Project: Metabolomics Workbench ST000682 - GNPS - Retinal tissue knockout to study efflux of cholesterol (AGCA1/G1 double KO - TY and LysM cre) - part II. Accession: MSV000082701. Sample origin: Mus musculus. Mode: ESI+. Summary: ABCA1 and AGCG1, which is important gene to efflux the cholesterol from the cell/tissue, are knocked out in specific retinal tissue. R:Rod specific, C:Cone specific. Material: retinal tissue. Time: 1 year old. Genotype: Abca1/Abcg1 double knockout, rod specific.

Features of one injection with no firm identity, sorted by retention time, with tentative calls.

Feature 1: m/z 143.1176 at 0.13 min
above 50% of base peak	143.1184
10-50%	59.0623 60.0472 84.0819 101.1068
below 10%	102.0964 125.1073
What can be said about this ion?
Best ion formula, uncertain: C7H15N2O+. This spectrum alone may not be enough to confirm it.

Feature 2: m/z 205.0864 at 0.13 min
above 50% of base peak	149.0230 [C8H5O3+ loss of C4H8]
10-50%	121.0316 143.1155 143.1540
below 10%	143.1269
Annotation?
[M+H-H2O]+ of C12H14O4; probably Monobutyl phthalate, CCCCOC(=O)c1ccccc1C(=O)O or a near isomer. Class: Benzene and substituted derivatives. Estimated probability 0.75.
Chance of each structure for C12H14O4 [M+H-H2O]+: 0.45 Monobutyl phthalate, CCCCOC(=O)c1ccccc1C(=O)O | 0.55 not listed

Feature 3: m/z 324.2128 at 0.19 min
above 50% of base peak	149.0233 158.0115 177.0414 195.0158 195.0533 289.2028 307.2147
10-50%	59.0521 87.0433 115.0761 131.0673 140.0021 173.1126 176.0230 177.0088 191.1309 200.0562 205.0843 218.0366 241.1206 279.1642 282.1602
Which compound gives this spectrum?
Fragments with one fitting formula: 115.0761 C6H11O2+.

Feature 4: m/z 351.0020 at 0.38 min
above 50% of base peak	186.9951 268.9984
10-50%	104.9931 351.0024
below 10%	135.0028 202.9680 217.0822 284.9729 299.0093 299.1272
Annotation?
Probably not a sample metabolite as such: salt cluster ion, C8H12O8Na5+. Estimated probability 0.88.

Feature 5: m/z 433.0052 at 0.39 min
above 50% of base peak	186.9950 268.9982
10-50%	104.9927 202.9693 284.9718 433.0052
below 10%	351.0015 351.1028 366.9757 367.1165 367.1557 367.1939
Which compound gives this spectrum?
Probably not a sample metabolite as such: salt cluster ion, C10H15O10Na6+. Estimated probability 0.83.

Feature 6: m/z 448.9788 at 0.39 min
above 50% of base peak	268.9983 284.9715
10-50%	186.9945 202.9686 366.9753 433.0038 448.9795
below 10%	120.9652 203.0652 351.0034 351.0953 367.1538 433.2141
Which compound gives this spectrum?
Reads as inorganic or metal-containing ion. Estimated probability 0.80.

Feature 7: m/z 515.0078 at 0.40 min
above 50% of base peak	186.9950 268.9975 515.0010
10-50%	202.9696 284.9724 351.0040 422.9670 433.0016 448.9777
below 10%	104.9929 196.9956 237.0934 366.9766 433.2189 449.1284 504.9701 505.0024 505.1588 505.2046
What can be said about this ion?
Probably not a sample metabolite as such: salt cluster ion, C12H18O12Na7+. Estimated probability 0.92.

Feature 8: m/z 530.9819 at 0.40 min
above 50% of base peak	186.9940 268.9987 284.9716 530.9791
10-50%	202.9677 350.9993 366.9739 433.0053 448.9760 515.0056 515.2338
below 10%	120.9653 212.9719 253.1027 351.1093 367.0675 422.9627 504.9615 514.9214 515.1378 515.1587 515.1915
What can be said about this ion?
Reads as inorganic or metal-containing ion. Estimated probability 0.80.

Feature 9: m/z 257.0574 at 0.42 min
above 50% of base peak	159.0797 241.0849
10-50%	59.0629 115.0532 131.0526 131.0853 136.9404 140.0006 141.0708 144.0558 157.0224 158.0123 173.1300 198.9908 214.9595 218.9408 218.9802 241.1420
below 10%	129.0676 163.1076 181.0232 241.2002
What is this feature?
Precursor loses H3PO4 to 159.0797. Fragments with one fitting formula: 144.0558 C8H6N3+, 131.0853 C10H11+.

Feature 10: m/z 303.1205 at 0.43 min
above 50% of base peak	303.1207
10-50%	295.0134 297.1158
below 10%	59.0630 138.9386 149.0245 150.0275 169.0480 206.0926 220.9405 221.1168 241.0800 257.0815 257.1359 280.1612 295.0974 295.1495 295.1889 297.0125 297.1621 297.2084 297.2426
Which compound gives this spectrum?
The ion is C15H20NaO5+. This ion alone may not settle the call.

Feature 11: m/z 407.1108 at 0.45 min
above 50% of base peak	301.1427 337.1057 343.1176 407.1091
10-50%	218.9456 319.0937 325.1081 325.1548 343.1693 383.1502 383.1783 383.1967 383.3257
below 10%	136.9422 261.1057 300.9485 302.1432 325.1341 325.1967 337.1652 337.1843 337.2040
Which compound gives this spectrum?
Best ion formula, uncertain: C21H20NaO7+.

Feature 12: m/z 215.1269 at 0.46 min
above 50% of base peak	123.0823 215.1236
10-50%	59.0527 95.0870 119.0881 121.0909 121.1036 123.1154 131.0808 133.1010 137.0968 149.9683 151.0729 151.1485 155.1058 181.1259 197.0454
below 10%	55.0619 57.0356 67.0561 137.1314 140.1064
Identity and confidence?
Precursor loses C2H4O2 to 155.1058. Fragments with one fitting formula: 137.0968 C9H13O+.

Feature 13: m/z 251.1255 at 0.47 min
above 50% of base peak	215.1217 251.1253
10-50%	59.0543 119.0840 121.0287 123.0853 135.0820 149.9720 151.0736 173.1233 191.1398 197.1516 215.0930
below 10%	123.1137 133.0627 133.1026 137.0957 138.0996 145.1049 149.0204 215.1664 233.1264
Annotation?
Precursor loses C5H8O4 to 119.0840.

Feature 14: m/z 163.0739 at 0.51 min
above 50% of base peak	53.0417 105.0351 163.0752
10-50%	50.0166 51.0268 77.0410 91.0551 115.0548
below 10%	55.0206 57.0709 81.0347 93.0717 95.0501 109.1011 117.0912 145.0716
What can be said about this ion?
Fragments with one fitting formula: 95.0501 C6H7O+, 91.0551 C7H7+.

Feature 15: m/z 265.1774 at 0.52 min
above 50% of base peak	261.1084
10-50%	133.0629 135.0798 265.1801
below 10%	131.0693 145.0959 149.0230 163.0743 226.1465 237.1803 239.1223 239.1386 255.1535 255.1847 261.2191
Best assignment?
Best ion formula, uncertain: C14H26NaO3+. This ion alone may not settle the call. Much of the strong signal is not assigned to this ion.

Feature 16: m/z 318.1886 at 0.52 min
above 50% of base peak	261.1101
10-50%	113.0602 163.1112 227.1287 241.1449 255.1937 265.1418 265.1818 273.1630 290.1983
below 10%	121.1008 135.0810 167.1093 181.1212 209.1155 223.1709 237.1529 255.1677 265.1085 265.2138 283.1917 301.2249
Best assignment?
Fragments with one fitting formula: 135.0810 C9H11O+, 121.1008 C9H13+, 113.0602 C6H9O2+.

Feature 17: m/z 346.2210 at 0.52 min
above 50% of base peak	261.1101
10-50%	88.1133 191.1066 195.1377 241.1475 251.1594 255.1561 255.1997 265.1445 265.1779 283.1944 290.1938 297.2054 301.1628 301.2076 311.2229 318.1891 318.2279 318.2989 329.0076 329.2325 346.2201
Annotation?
Precursor loses C2H4 to 318.1891, C2H7N to 301.1628.

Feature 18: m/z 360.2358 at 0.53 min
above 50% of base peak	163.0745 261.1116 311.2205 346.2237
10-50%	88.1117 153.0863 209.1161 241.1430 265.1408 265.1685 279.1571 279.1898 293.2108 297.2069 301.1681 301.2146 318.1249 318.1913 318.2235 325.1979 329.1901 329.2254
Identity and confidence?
Precursor loses H2O + NH3 to 325.1979. Fragments with one fitting formula: 88.1117 C5H14N+.

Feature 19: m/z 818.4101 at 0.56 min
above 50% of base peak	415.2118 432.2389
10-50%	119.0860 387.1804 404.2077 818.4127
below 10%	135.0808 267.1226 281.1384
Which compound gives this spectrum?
Fragments with one fitting formula: 135.0808 C9H11O+, 119.0860 C9H11+.

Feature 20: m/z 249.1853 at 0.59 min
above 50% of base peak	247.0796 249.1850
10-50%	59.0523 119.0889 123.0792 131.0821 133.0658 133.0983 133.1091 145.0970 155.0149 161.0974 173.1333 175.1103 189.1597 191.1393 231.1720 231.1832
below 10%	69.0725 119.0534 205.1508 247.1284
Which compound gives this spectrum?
Best ion formula, uncertain: C16H25O2+.

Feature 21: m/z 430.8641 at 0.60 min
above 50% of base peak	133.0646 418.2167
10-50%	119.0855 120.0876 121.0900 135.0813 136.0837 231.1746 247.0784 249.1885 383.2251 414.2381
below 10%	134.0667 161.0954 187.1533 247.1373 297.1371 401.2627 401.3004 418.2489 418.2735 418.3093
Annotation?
Fragments with one fitting formula: 135.0813 C9H11O+, 119.0855 C9H11+.

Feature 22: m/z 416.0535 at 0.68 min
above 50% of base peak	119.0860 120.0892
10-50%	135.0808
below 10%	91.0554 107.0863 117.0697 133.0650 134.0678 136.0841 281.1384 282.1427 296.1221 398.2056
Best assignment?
Fragments with one fitting formula: 135.0808 C9H11O+, 119.0860 C9H11+.
